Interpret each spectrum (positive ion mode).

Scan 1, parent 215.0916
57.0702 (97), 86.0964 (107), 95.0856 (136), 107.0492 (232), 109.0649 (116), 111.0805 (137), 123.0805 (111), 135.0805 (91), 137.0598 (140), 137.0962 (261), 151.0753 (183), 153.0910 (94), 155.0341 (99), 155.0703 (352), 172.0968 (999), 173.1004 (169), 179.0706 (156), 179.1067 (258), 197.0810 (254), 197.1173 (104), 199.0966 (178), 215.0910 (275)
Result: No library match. Formula: undetermined. Neutral losses: H2O to 197.0810, 2 H2O to 179.0706, C2H4O2 to 155.0703, CH2O2 + H2O to 151.0753. Small ions: 155.0703 C8H11O3+, 155.0341 C7H7O4+, 153.0910 C9H13O2+, 151.0753 C9H11O2+, 137.0962 C9H13O+, 137.0598 C8H9O2+, 135.0805 C9H11O+, 123.0805 C8H11O+, 111.0805 C7H11O+, 109.0649 C7H9O+, 107.0492 C7H7O+, 95.0856 C7H11+, 57.0702 C4H9+. Eluted at 1.9 min.

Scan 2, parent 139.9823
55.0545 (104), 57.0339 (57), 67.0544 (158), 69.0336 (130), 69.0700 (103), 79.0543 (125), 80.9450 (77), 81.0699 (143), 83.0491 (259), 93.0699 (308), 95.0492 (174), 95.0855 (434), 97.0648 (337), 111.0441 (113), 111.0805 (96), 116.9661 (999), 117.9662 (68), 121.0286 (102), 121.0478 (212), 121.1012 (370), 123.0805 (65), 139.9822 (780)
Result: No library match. Formula: undetermined. Eluted at 1.9 min.

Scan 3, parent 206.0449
81.0700 (30), 91.0542 (28), 93.0698 (29), 105.0700 (33), 116.0529 (33), 119.0855 (41), 121.0649 (25), 121.1012 (32), 133.0648 (28), 135.0443 (53, C8H7O2+), 146.0961 (23), 147.0437 (25), 147.0806 (48), 161.0959 (39), 164.0344 (44, C8H6NO3+), 165.0910 (165), 175.0393 (39), 177.0546 (45), 187.0747 (30), 188.0343 (745, C10H6NO3+), 189.0375 (53), 206.0448 (999, C10H8NO4+ (precursor))
Result: Tentative composition C10H8NO4+. Eluted at 1.9 min.

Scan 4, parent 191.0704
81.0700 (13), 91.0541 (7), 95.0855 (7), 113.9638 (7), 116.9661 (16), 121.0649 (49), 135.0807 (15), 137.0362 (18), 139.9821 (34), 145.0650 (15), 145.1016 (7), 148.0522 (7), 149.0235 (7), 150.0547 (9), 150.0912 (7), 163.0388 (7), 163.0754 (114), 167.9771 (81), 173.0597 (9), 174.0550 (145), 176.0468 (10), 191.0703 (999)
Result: Ion formula C11H11O3+; adduct and structure open. Eluted at 1.9 min.

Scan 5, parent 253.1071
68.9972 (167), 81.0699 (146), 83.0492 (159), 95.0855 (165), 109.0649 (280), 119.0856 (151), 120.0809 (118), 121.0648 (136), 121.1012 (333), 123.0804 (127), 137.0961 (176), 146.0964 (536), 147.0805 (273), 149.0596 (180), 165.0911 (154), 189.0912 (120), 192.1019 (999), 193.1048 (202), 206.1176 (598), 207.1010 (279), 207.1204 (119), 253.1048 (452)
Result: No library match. Formula: undetermined. Neutral losses: CH2O2 to 207.1010, CH2O2 + H2O to 189.0912, C5H8O4 to 121.0648. Small ions: 165.0911 C10H13O2+, 146.0964 C10H12N+, 137.0961 C9H13O+, 123.0804 C8H11O+, 121.0648 C8H9O+, 120.0809 C8H10N+, 119.0856 C9H11+, 109.0649 C7H9O+, 95.0855 C7H11+, 83.0492 C5H7O+, 81.0699 C6H9+. Eluted at 2.0 min.

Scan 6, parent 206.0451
81.0699 (25), 91.0544 (25), 93.0700 (30), 95.0854 (25), 105.0699 (31), 116.0529 (25), 119.0855 (45), 121.0647 (27), 135.0443 (53, C8H7O2+), 143.0179 (31), 146.0963 (25), 147.0805 (56), 159.0804 (23), 161.0960 (55), 164.0341 (52, C8H6NO3+), 165.0545 (31), 165.0910 (143), 177.0910 (24), 188.0343 (752, C10H6NO3+), 189.0375 (52), 189.0897 (26), 206.0448 (999, C10H8NO4+ (precursor))
Result: Tentative composition C10H8NO4+. Eluted at 2.1 min.

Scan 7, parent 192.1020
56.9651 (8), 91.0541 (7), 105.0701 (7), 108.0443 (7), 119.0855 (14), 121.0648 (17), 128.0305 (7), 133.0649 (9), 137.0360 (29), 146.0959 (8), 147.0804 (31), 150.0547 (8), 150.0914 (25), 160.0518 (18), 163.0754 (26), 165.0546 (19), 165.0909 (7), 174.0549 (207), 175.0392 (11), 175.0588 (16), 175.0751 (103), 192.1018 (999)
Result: Ion formula C11H14NO2+; adduct and structure open. Eluted at 2.1 min.

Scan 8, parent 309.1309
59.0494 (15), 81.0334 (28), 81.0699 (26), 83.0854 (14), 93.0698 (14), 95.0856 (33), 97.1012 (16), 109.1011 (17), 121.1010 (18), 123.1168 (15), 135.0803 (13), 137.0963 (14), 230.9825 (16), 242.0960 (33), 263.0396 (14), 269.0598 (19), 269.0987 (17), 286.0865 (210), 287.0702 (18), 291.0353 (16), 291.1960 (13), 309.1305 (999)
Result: Ion formula C14H22NaO6+; adduct and structure open. This scan alone may not settle the call. Eluted at 2.1 min.

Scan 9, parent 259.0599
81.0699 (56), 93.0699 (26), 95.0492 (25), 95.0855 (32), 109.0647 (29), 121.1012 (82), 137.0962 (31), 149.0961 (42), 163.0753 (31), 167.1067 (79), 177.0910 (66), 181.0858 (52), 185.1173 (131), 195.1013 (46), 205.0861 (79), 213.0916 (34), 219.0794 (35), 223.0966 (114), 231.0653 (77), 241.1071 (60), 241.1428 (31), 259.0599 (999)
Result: Ion formula C14H11O5+; adduct and structure open. This scan alone may not settle the call. Eluted at 2.1 min.

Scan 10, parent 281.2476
55.0546 (206, C4H7+), 57.0703 (224, C4H9+), 67.0544 (194, C5H7+), 69.0700 (607, C5H9+), 81.0699 (467, C6H9+), 83.0855 (622, C6H11+), 95.0855 (453, C7H11+), 97.1013 (652, C7H13+), 109.1013 (387, C8H13+), 111.1169 (370, C8H15+), 119.0856 (213, C9H11+), 121.1012 (275), 123.1169 (209, C9H15+), 133.1013 (223, C10H13+), 147.1168 (203, C11H15+), 149.1326 (178, C11H17+), 161.1326 (222), 241.0649 (268), 245.2264 (572, C18H29+), 258.0920 (999), 263.0394 (295), 263.2366 (409, C18H31O+)
Result: Ion formula C18H33O2+; adduct and structure open. Likely class: Fatty Acyls. Eluted at 2.1 min.

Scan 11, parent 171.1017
67.0544 (170, C5H7+), 69.0336 (225, C4H5O+), 69.0700 (106, C5H9+), 72.0445 (199), 81.0700 (157, C6H9+), 83.0855 (125, C6H11+), 85.0284 (286, C4H5O2+), 89.0710 (386), 93.0699 (140, C7H9+), 95.0492 (183, C6H7O+), 107.0856 (409, C8H11+), 109.0648 (132, C7H9O+), 109.1012 (156, C8H13+), 111.0441 (202, C6H7O2+), 111.0805 (400, C7H11O+), 113.0597 (206, C6H9O2+), 125.0962 (388, C8H13O+), 135.0805 (197, C9H11O+), 137.0361 (106), 148.9771 (195), 153.0910 (999, C9H13O2+), 171.1012 (473, C9H15O3+ (precursor))
Result: C9H15O3+; most likely C9H14O3 as [M+H]+. No structure assigned. Eluted at 2.2 min.

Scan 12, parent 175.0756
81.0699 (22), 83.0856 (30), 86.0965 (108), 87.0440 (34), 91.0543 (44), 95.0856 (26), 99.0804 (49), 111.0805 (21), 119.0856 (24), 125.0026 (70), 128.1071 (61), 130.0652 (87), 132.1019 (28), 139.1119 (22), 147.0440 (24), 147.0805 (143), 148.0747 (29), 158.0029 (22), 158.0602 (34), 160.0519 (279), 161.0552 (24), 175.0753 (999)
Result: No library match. Formula: undetermined. Neutral losses: CO to 147.0805. Small ions: 130.0652 C9H8N+, 128.1071 C7H14NO+, 119.0856 C9H11+, 111.0805 C7H11O+, 99.0804 C6H11O+, 95.0856 C7H11+, 91.0543 C7H7+, 86.0965 C5H12N+, 81.0699 C6H9+. Possible markers: 130.0652 (indole methylene), 91.0543 (benzyl or tropylium), 86.0965 (leucine or isoleucine immonium). Eluted at 2.2 min.

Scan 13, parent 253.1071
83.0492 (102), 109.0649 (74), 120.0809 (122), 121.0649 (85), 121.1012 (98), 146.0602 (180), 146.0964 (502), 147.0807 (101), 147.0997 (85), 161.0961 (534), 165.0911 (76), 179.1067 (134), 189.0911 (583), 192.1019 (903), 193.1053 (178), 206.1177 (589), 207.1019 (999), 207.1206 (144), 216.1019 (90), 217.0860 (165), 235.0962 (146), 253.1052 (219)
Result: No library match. Formula: undetermined. Neutral losses: H2O to 235.0962, 2 H2O to 217.0860, CH2O2 to 207.1019, CH2O2 + H2O to 189.0911. Small ions: 165.0911 C10H13O2+, 146.0964 C10H12N+, 121.0649 C8H9O+, 120.0809 C8H10N+, 109.0649 C7H9O+, 83.0492 C5H7O+. Eluted at 2.2 min.

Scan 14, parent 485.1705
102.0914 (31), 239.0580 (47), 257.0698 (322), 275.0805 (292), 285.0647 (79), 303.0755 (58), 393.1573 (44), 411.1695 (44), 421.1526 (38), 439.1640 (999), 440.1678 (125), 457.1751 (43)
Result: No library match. Tentative formulas, best first: C20H29N4O8S+ (88% of fragment height). Neutral losses: CH2O2 to 439.1640. Eluted at 2.2 min.

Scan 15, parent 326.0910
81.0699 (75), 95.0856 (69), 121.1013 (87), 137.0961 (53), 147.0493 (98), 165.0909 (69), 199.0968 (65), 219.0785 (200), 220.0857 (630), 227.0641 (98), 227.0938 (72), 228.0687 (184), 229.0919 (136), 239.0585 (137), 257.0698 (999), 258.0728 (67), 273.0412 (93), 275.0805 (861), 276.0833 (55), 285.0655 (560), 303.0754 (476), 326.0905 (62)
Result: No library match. Formula: undetermined. Small ions: 137.0961 C9H13O+, 95.0856 C7H11+, 81.0699 C6H9+. Eluted at 2.2 min.

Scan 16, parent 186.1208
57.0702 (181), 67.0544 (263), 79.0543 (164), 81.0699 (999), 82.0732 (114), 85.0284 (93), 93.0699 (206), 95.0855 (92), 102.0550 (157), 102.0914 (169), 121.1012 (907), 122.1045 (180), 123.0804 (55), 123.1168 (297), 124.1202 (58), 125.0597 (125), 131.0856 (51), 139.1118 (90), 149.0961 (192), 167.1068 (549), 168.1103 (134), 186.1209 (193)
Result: C10H17O3+; most likely C10H16O3 as [M+H]+. No structure assigned. The selected precursor is its M+1 isotope peak. Eluted at 2.2 min.

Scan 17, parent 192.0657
105.0699 (39), 118.0651 (23), 119.0730 (136, C8H9N+•), 121.0648 (25), 146.0601 (999, C9H8NO+), 146.0963 (825), 147.0635 (55), 147.0998 (40), 163.0753 (32), 174.0549 (213, C10H8NO2+), 192.0642 (145, C10H10NO3+ (precursor))
Result: C10H10NO3+; most likely C10H9NO3 as [M+H]+. No structure assigned. Eluted at 2.3 min.
Possible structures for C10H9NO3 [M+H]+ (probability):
  (2-oxo-2,3-dihydro-1H-indol-3-yl)acetic acid, O=C(O)CC1C(O)=Nc2ccccc21 (45%)
  5-hydroxyindole-3-acetic acid, O=C(O)Cc1c[nH]c2ccc(O)cc12 (10%)
  none of these (45%)

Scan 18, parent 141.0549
55.0546 (50, C4H7+), 67.0544 (204, C5H7+), 69.0700 (45, C5H9+), 71.0492 (54, C4H7O+), 79.0542 (35, C6H7+), 81.0336 (49, C5H5O+), 81.0699 (148), 85.0648 (93, C5H9O+), 94.0732 (34), 95.0492 (154, C6H7O+), 95.0856 (310), 96.0888 (47), 97.0284 (31, C5H5O2+), 97.0649 (112, C6H9O+), 98.0682 (30), 100.0394 (36), 113.0597 (57, C6H9O2+), 113.9637 (50), 123.0440 (58, C7H7O2+), 123.0805 (99), 125.0235 (40, C6H5O3+), 141.0547 (999, C7H9O3+ (precursor))
Result: C7H9O3+; most likely C7H8O3 as [M+H]+. No structure assigned. Eluted at 2.4 min.

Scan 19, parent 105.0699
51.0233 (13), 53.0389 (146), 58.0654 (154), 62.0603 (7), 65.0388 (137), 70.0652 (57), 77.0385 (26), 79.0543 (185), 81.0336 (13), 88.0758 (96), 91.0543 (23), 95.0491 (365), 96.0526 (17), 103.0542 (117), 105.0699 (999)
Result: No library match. Formula: undetermined. Small ions: 103.0542 C8H7+, 91.0543 C7H7+, 79.0543 C6H7+, 77.0385 C6H5+, 65.0388 C5H5+, 53.0389 C4H5+. Eluted at 2.5 min.

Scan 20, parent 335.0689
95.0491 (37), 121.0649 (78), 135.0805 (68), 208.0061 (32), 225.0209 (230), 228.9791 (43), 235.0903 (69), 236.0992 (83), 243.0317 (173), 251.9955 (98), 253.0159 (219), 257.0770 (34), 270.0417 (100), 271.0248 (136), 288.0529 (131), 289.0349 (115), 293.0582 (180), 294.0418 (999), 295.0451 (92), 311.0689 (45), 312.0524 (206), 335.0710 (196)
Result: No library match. Formula: undetermined. Neutral losses: C2H2O to 293.0582. Small ions: 135.0805 C9H11O+, 121.0649 C8H9O+. Eluted at 2.5 min.

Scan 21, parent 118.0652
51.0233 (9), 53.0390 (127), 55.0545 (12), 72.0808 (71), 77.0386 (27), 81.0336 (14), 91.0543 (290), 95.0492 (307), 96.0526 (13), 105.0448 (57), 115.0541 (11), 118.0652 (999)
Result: Ion formula C8H8N+; adduct and structure open. Eluted at 2.6 min.

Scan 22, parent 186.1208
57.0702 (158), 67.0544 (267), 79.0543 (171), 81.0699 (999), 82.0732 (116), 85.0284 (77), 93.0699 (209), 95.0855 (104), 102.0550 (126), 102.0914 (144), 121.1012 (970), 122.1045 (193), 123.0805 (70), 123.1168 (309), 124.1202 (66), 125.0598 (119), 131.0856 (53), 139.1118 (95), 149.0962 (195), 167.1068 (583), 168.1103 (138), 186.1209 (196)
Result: C10H17O3+; most likely C10H16O3 as [M+H]+. No structure assigned. The selected precursor is its M+1 isotope peak. Eluted at 2.6 min.

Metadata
Species: Alternaria
MS platform: Q Exactive
Preparation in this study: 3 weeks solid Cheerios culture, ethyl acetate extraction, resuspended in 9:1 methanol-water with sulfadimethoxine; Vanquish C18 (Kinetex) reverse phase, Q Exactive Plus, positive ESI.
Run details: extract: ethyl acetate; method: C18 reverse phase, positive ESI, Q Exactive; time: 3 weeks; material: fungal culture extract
Project: Chemical and Genetic Fungal Diversity
MassIVE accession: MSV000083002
